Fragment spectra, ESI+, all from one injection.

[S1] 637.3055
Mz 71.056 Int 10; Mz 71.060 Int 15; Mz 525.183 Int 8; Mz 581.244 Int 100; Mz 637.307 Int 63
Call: Best ion formula, uncertain: C33H51O8P2+. Another ion of the same compound would help confirm this. (p = 0.72). Retention time: 27.7 min.
Fragment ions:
637.307: C33H51O8P2+ precursor
581.244: C29H43O8P2+ loss of C4H8

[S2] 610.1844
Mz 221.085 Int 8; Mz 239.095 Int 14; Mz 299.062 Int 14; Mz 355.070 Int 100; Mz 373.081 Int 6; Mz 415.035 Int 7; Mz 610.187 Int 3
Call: Reads as siloxane background ion. (p = 0.95). Retention time: 27.7 min.

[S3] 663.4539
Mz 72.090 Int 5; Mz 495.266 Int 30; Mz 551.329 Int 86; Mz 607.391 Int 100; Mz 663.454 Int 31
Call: Likely Tris(2,4-di-tert-butylphenyl)phosphate, CC(C)(C)c1ccc(OP(=O)(Oc2ccc(C(C)(C)C)cc2C(C)(C)C)Oc2ccc(C(C)(C)C)cc2C(C)(C)C)c(C(C)(C)C)c1 (C42H63O4P, [M+H]+). Class: Organic phosphoric acids and derivatives. (p = 0.78). Retention time: 27.7 min.
Fragment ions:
663.454: C42H64O4P+ precursor
607.391: C38H56O4P+ loss of C4H8
551.329: C34H48O4P+ loss of C8H16
495.266: C30H40O4P+ loss of C12H24
Chance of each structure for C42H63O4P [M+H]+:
Tris(2,4-di-tert-butylphenyl)phosphate, CC(C)(C)c1ccc(OP(=O)(Oc2ccc(C(C)(C)C)cc2C(C)(C)C)Oc2ccc(C(C)(C)C)cc2C(C)(C)C)c(C(C)(C)C)c1: 0.78
something else: 0.22

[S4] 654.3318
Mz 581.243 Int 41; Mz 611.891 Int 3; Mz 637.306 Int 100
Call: Tentatively CC(C)(C)c1ccc(OP2(=O)OCC3(CO2)COP(=O)(Oc2ccc(C(C)(C)C)cc2C(C)(C)C)OC3)c(C(C)(C)C)c1 (C33H50O8P2, [M+NH4]+). A better scan would help confirm this. (p = 0.58). Retention time: 27.8 min.
Fragment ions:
637.306: C33H51O8P2+ loss of NH3
581.243: C29H43O8P2+ loss of C4H11N
Chance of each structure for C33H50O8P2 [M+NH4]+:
CC(C)(C)c1ccc(OP2(=O)OCC3(CO2)COP(=O)(Oc2ccc(C(C)(C)C)cc2C(C)(C)C)OC3)c(C(C)(C)C)c1: 0.58
something else: 0.42

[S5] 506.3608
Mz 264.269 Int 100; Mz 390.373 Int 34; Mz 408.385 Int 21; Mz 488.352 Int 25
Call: Likely the lipid CerP 26:1;O2 (C26H52NO6P, [M+H]+). (p = 0.79). Retention time: 27.8 min.
Fragment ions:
488.352: C26H51NO5P+ loss of H2O
408.385: C26H50NO2+ loss of H3PO4
264.269: C18H34N+

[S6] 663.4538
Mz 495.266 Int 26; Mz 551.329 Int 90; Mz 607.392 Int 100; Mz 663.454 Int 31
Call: Likely Tris(2,4-di-tert-butylphenyl)phosphate, CC(C)(C)c1ccc(OP(=O)(Oc2ccc(C(C)(C)C)cc2C(C)(C)C)Oc2ccc(C(C)(C)C)cc2C(C)(C)C)c(C(C)(C)C)c1 (C42H63O4P, [M+H]+). Class: Organic phosphoric acids and derivatives. (p = 0.78). Retention time: 27.9 min.
Fragment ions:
663.454: C42H64O4P+ precursor
607.392: C38H56O4P+ loss of C4H8
551.329: C34H48O4P+ loss of C8H16
495.266: C30H40O4P+ loss of C12H24
Chance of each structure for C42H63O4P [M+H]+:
Tris(2,4-di-tert-butylphenyl)phosphate, CC(C)(C)c1ccc(OP(=O)(Oc2ccc(C(C)(C)C)cc2C(C)(C)C)Oc2ccc(C(C)(C)C)cc2C(C)(C)C)c(C(C)(C)C)c1: 0.78
something else: 0.22

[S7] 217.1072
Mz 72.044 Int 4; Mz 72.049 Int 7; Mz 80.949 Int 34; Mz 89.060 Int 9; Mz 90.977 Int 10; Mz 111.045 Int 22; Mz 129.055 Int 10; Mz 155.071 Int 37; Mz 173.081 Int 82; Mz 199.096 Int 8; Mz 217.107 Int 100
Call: C10H17O5+; most likely C10H16O5 as [M+H]+. No structure assigned. (p = 0.77). Retention time: 27.9 min.
Fragment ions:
217.107: C10H17O5+ precursor
199.096: C10H15O4+ loss of H2O
173.081: C8H13O4+ loss of C2H4O
155.071: C8H11O3+ loss of C2H6O2
129.055: C6H9O3+ loss of C4H8O2
111.045: C6H7O2+ loss of C4H10O3
89.060: C4H9O2+ loss of C6H8O3
Chance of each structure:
Lactone G (AA-DEG), O=C1CCCCC(=O)OCCOCCO1 as [M+H]+: 0.29
bis(2-hydroxyethyl) hexanedioate, O=C(CCCCC(=O)OCCO)OCCO as [M+H-H2O]+: 0.05
something else: 0.66

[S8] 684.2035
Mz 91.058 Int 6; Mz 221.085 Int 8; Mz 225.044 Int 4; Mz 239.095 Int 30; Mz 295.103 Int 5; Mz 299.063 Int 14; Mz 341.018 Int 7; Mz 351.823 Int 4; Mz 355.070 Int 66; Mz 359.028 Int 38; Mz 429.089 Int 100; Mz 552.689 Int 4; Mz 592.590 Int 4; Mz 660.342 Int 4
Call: Reads as siloxane background ion. (p = 0.95). Retention time: 27.9 min.

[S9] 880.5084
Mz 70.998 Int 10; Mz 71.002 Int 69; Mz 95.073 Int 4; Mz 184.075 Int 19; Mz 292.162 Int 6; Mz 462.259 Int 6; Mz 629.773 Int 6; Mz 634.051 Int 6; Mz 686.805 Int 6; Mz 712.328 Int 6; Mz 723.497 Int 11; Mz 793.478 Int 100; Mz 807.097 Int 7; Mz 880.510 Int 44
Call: Best ion formula, uncertain: C48H76NNaO10P+. (p = 0.51). Retention time: 27.9 min.
Fragment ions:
880.510: C48H76NNaO10P+ precursor
462.259: C20H42NNaO7P+

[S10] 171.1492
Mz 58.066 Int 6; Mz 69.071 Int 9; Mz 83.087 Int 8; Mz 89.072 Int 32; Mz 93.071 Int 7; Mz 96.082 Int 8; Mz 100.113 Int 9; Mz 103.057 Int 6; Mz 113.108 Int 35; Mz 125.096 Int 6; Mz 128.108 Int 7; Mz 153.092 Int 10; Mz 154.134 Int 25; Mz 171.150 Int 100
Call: Composition C9H19N2O+; not identified further. A better scan would help confirm this. (p = 0.98). Retention time: 27.9 min.
Fragment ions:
171.150: C9H19N2O+ precursor
128.108: C7H14NO+ loss of C2H5N
125.096: C8H13O+ loss of CH6N2
113.108: C6H13N2+ loss of C3H6O
100.113: C6H14N+ loss of C3H5NO
93.071: C7H9+ loss of C2H10N2O
89.072: C3H9N2O+ loss of C6H10
83.087: C6H11+ loss of C3H8N2O
69.071: C5H9+ loss of C4H10N2O
58.066: C3H8N+ loss of C6H11NO
Chance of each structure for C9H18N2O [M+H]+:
3-Cyclohexyl-1,1-dimethylurea, CN(C)C(=O)NC1CCCCC1: 0.15
something else: 0.85

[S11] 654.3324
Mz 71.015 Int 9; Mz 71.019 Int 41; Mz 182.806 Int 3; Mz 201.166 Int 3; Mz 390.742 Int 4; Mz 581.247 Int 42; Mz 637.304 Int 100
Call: Tentatively CC(C)(C)c1ccc(OP2(=O)OCC3(CO2)COP(=O)(Oc2ccc(C(C)(C)C)cc2C(C)(C)C)OC3)c(C(C)(C)C)c1 (C33H50O8P2, [M+NH4]+). A better scan would help confirm this. (p = 0.58). Retention time: 27.9 min.
Fragment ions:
637.304: C33H51O8P2+ loss of NH3
Chance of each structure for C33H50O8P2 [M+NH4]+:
CC(C)(C)c1ccc(OP2(=O)OCC3(CO2)COP(=O)(Oc2ccc(C(C)(C)C)cc2C(C)(C)C)OC3)c(C(C)(C)C)c1: 0.58
something else: 0.42

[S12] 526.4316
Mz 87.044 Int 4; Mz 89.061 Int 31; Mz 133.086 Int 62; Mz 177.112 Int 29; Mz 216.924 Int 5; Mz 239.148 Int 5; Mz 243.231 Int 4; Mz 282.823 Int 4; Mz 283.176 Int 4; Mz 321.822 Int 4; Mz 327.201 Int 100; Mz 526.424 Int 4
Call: C27H60NO8+; most likely C27H56O8 as [M+NH4]+. No structure assigned. Class: Organooxygen compounds. (p = 0.89). Retention time: 28.0 min.
Fragment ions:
327.201: C14H31O8+ loss of C13H29N
283.176: C12H27O7+
239.148: C10H23O6+

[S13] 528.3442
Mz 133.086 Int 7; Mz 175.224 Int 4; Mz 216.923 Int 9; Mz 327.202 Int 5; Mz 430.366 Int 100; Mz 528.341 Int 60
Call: Tentatively the lipid CerP 26:1;O2 (C26H52NO6P, [M+Na]+). Another ion of the same compound would help confirm this. (p = 0.59). Retention time: 28.1 min.
Fragment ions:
528.341: C26H52NNaO6P+ precursor
430.366: C26H49NNaO2+ loss of H3PO4

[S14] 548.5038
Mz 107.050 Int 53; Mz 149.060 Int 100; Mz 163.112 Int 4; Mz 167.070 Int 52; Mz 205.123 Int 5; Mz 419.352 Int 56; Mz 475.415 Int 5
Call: [M+NH4]+ of C35H62O3; probably Irganox 1076, CCCCCCCCCCCCCCCCCCOC(=O)CCc1cc(C(C)(C)C)c(O)c(C(C)(C)C)c1 or a near isomer. Class: Fatty Acyls. (p = 0.73). Retention time: 28.1 min.
Fragment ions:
475.415: C31H55O3+ loss of C4H11N
419.352: C27H47O3+ loss of C8H19N
205.123: C13H17O2+
167.070: C9H11O3+
149.060: C9H9O2+
107.050: C7H7O+
Chance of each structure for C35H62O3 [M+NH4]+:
Irganox 1076, CCCCCCCCCCCCCCCCCCOC(=O)CCc1cc(C(C)(C)C)c(O)c(C(C)(C)C)c1: 0.73
octadecyl 3-(2,3-ditert-butyl-4-hydroxyphenyl)propanoate, CCCCCCCCCCCCCCCCCCOC(=O)CCc1ccc(O)c(C(C)(C)C)c1C(C)(C)C: 0.05
something else: 0.22

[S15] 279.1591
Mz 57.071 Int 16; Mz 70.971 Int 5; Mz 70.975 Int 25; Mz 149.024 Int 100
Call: C16H23O4+; most likely C16H22O4 as [M+H]+. No structure assigned. Class: Benzene and substituted derivatives. A better scan would help confirm this. (p = 0.90). Retention time: 28.1 min.
Fragment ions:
149.024: C8H5O3+ loss of C8H18O
57.071: C4H9+
Chance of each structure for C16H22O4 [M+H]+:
Dibutyl phthalate, CCCCOC(=O)c1ccccc1C(=O)OCCCC: 0.30
Diisobutyl phthalate, CC(C)COC(=O)c1ccccc1C(=O)OCC(C)C: 0.12
MEHP, CCCCC(CC)COC(=O)c1ccccc1C(=O)O: 0.05
something else: 0.53

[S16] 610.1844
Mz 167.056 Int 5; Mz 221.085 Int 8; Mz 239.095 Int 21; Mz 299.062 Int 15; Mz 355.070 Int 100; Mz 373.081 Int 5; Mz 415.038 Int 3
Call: Reads as siloxane background ion. (p = 0.95). Retention time: 28.1 min.

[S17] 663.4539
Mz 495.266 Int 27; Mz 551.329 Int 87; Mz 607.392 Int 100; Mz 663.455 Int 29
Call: Likely Tris(2,4-di-tert-butylphenyl)phosphate, CC(C)(C)c1ccc(OP(=O)(Oc2ccc(C(C)(C)C)cc2C(C)(C)C)Oc2ccc(C(C)(C)C)cc2C(C)(C)C)c(C(C)(C)C)c1 (C42H63O4P, [M+H]+). Class: Organic phosphoric acids and derivatives. (p = 0.77). Retention time: 28.1 min.
Fragment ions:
663.455: C42H64O4P+ precursor
607.392: C38H56O4P+ loss of C4H8
551.329: C34H48O4P+ loss of C8H16
495.266: C30H40O4P+ loss of C12H24
Chance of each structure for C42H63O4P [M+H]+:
Tris(2,4-di-tert-butylphenyl)phosphate, CC(C)(C)c1ccc(OP(=O)(Oc2ccc(C(C)(C)C)cc2C(C)(C)C)Oc2ccc(C(C)(C)C)cc2C(C)(C)C)c(C(C)(C)C)c1: 0.77
something else: 0.23

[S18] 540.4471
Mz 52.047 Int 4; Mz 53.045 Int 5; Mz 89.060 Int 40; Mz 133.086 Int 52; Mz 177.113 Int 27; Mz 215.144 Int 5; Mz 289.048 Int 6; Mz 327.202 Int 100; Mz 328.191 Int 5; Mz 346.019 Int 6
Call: [M+NH4]+ of C28H58O8; a weak lead is CCCCCCCCCCCCCCOCCOCCOCCOCCOCCOCCOCCO or something close to it. Class: Organooxygen compounds. (p = 0.59). Retention time: 28.1 min.
Fragment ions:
327.202: C14H31O8+
215.144: C15H19O+
Chance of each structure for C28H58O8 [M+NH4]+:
CCCCCCCCCCCCCCOCCOCCOCCOCCOCCOCCOCCO: 0.59
something else: 0.41

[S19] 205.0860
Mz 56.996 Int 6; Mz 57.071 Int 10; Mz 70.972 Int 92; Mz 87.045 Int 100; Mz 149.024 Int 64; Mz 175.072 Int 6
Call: Likely Monobutyl phthalate, CCCCOC(=O)c1ccccc1C(=O)O (C12H14O4, [M+H-H2O]+). (p = 0.76). Retention time: 28.1 min.
Fragment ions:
149.024: C8H5O3+ (*C(=O)c1ccccc1C(=O)O)
87.045: C4H7O2+ loss of C8H6O
57.071: C4H9+ (*CCCC)
Chance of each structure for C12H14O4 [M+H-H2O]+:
Monobutyl phthalate, CCCCOC(=O)c1ccccc1C(=O)O: 0.76
something else: 0.24

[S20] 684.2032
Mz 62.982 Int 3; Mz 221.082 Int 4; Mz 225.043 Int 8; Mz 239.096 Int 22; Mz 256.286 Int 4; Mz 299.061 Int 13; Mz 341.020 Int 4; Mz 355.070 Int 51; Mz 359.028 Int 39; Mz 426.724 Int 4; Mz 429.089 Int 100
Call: Reads as siloxane background ion. (p = 0.95). Retention time: 28.1 min.

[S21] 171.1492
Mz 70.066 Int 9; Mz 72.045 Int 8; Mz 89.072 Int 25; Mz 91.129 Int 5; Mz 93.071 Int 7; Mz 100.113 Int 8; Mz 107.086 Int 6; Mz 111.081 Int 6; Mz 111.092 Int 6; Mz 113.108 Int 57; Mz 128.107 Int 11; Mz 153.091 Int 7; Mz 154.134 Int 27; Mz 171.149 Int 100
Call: C9H19N2O+; most likely C9H18N2O as [M+H]+. No structure assigned. (p = 0.84). Retention time: 28.1 min.
Fragment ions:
171.149: C9H19N2O+ precursor
128.107: C7H14NO+ loss of C2H5N
113.108: C6H13N2+ loss of C3H6O
111.092: C6H11N2+ loss of C3H8O
111.081: C7H11O+ loss of C2H8N2
107.086: C8H11+ loss of CH8N2O
100.113: C6H14N+ loss of C3H5NO
93.071: C7H9+ loss of C2H10N2O
89.072: C3H9N2O+ loss of C6H10
72.045: C3H6NO+ loss of C6H13N
70.066: C4H8N+ loss of C5H11NO

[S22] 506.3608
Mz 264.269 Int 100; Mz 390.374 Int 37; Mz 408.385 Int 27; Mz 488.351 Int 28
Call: Likely the lipid CerP 26:1;O2 (C26H52NO6P, [M+H]+). (p = 0.79). Retention time: 28.2 min.
Fragment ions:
488.351: C26H51NO5P+ loss of H2O
408.385: C26H50NO2+ loss of H3PO4
264.269: C18H34N+

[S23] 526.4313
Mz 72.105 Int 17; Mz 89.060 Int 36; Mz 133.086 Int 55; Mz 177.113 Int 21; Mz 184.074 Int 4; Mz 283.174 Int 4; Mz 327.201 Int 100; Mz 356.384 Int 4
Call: C27H60NO8+; most likely C27H56O8 as [M+NH4]+. No structure assigned. Class: Organooxygen compounds. (p = 0.88). Retention time: 28.2 min.
Fragment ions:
327.201: C14H31O8+ loss of C13H29N

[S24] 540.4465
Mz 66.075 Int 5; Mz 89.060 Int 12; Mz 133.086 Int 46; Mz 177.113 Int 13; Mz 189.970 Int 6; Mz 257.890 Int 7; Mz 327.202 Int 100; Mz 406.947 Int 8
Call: [M+NH4]+ of C28H58O8; a weak lead is CCCCCCCCCCCCCCOCCOCCOCCOCCOCCOCCOCCO or something close to it. Class: Organooxygen compounds. (p = 0.57). Retention time: 28.3 min.
Fragment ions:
327.202: C14H31O8+
Chance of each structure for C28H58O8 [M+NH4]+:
CCCCCCCCCCCCCCOCCOCCOCCOCCOCCOCCOCCO: 0.57
something else: 0.43

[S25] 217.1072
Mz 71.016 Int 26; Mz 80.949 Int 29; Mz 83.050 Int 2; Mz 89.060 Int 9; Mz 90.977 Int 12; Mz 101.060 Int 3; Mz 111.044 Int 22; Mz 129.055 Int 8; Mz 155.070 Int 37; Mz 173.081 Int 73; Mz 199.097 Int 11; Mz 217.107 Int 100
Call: C10H17O5+; most likely C10H16O5 as [M+H]+. No structure assigned. (p = 0.77). Retention time: 28.3 min.
Fragment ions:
217.107: C10H17O5+ precursor
199.097: C10H15O4+ loss of H2O
173.081: C8H13O4+ loss of C2H4O
155.070: C8H11O3+ loss of C2H6O2
129.055: C6H9O3+ loss of C4H8O2
111.044: C6H7O2+ loss of C4H10O3
89.060: C4H9O2+ loss of C6H8O3
Chance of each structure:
Lactone G (AA-DEG), O=C1CCCCC(=O)OCCOCCO1 as [M+H]+: 0.29
bis(2-hydroxyethyl) hexanedioate, O=C(CCCCC(=O)OCCO)OCCO as [M+H-H2O]+: 0.05
something else: 0.66

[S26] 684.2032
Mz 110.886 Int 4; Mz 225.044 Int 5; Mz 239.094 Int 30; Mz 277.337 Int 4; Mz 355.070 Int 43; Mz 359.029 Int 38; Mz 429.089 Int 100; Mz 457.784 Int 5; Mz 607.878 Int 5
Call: Reads as siloxane background ion. (p = 0.95). Retention time: 28.3 min.

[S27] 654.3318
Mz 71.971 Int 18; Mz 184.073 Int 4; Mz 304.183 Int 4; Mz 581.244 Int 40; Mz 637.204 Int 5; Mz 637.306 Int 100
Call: C33H54NO8P2+; most likely C33H50O8P2 as [M+NH4]+. No structure assigned. A better scan would help confirm this. (p = 0.74). Retention time: 28.3 min.
Fragment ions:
637.306: C33H51O8P2+ loss of NH3
581.244: C29H43O8P2+ loss of C4H11N
Chance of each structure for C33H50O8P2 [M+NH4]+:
CC(C)(C)c1ccc(OP2(=O)OCC3(CO2)COP(=O)(Oc2ccc(C(C)(C)C)cc2C(C)(C)C)OC3)c(C(C)(C)C)c1: 0.32
CC(C)(C)c1cccc(C(C)(C)C)c1OP1(=O)OCC2(CO1)COP(=O)(Oc1c(C(C)(C)C)cccc1C(C)(C)C)OC2 (in silico): 0.04
something else: 0.64

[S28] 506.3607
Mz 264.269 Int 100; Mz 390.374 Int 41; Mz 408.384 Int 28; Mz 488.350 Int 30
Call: Likely the lipid CerP 26:1;O2 (C26H52NO6P, [M+H]+). (p = 0.79). Retention time: 28.3 min.
Fragment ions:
488.350: C26H51NO5P+ loss of H2O
408.384: C26H50NO2+ loss of H3PO4
264.269: C18H34N+

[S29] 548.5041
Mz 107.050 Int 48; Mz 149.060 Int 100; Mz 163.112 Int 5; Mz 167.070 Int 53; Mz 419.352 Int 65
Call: [M+NH4]+ of C35H62O3; probably Irganox 1076, CCCCCCCCCCCCCCCCCCOC(=O)CCc1cc(C(C)(C)C)c(O)c(C(C)(C)C)c1 or a near isomer. Class: Fatty Acyls. (p = 0.72). Retention time: 28.4 min.
Fragment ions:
419.352: C27H47O3+ loss of C8H19N
167.070: C9H11O3+
163.112: C11H15O+
149.060: C9H9O2+
107.050: C7H7O+
Chance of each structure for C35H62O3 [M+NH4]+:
Irganox 1076, CCCCCCCCCCCCCCCCCCOC(=O)CCc1cc(C(C)(C)C)c(O)c(C(C)(C)C)c1: 0.72
octadecyl 3-(2,3-ditert-butyl-4-hydroxyphenyl)propanoate, CCCCCCCCCCCCCCCCCCOC(=O)CCc1ccc(O)c(C(C)(C)C)c1C(C)(C)C: 0.05
something else: 0.23

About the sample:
Source: Mus musculus
Instrument: Q Exactive
Preparation in this study: Mouse whole brain chloroform lipid extract diluted 3x; reverse phase LC, Q Exactive, positive electrospray, MS/MS with inclusion list at several collision energies.
This injection: material: whole brain; genotype: wild type; extract: chloroform lipid extract, 3x diluted
Data set: MetaboLights MTBLS378 - GNPS FDR-controlled metabolite annotation for high-resolution imaging mass spectrometry imaging MS (LC-MS assay)
